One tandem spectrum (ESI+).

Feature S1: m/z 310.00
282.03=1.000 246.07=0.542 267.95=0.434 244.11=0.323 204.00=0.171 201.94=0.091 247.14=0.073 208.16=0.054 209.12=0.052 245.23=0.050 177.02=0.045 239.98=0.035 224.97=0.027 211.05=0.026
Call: Likely inorganic or metal-containing ion. A better scan would help confirm this. Elutes at 2.0 min. CE 35.

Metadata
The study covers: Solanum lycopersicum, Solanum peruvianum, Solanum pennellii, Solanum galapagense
Instrument: LTQ-FT (Thermo Fisher Scientific)
Sample: tissue: fruit; organism: Solanum lycopersicum; cultivar: Micro-Tom
Study: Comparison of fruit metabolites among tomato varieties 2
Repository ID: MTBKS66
